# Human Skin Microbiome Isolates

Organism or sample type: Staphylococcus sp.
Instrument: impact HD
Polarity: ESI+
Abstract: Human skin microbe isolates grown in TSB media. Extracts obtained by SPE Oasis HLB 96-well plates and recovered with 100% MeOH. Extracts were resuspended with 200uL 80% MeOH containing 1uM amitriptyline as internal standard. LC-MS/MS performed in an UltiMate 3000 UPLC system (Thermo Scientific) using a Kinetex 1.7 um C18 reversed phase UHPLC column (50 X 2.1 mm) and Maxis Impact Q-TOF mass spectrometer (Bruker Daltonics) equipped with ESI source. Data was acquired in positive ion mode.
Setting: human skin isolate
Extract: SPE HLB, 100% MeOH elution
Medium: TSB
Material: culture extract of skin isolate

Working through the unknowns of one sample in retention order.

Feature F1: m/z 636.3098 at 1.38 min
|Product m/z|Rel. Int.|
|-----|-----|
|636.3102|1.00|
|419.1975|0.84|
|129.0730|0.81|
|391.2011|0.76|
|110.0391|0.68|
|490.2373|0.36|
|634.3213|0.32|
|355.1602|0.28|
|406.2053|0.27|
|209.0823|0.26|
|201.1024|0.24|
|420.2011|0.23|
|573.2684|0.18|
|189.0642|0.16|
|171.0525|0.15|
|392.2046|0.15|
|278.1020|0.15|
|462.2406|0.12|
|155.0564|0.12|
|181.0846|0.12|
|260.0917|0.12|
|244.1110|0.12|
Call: Not annotated.

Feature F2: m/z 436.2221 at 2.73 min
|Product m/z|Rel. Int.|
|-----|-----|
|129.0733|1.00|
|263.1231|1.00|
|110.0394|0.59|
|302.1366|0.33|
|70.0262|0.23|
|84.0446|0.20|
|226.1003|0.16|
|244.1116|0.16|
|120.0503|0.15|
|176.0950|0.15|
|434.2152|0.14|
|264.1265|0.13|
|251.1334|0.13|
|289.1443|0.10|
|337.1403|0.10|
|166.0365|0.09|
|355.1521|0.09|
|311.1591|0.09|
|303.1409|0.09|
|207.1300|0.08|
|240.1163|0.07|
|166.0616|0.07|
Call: Fragments with one fitting formula: 84.0446 C4H6NO+.

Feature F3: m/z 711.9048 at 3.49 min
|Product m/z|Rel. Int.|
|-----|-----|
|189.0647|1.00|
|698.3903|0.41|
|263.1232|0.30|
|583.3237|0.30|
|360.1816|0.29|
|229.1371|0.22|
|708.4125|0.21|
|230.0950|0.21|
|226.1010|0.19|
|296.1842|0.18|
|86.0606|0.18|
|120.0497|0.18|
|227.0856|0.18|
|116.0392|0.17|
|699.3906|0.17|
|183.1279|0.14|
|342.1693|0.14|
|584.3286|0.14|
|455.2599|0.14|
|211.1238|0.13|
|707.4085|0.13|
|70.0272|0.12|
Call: Fragments with one fitting formula: 86.0606 C4H8NO+.

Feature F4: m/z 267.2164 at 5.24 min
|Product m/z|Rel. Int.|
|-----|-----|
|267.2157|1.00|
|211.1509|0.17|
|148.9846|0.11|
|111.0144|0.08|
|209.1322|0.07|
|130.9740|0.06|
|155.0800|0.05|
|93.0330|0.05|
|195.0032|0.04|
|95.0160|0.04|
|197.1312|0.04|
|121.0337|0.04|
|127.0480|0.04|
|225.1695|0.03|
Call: Neutral losses: C3H6 to 225.1695.

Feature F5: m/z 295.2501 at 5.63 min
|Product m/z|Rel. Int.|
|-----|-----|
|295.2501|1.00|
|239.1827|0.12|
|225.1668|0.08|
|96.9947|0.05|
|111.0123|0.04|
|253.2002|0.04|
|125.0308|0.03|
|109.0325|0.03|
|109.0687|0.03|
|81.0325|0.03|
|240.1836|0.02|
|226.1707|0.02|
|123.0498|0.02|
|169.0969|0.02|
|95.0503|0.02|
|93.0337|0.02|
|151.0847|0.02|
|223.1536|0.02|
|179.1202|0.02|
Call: Fragments with one fitting formula: 93.0337 C6H5O+.

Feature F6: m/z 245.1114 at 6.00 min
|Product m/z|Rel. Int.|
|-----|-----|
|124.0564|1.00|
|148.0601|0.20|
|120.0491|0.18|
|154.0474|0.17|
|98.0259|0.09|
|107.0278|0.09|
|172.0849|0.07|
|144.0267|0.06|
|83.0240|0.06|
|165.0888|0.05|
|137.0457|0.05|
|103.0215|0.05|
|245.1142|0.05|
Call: Neutral losses: C3H9NO2 to 154.0474. Fragments with one fitting formula: 137.0457 C5H5N4O+, 83.0240 C3H3N2O+.
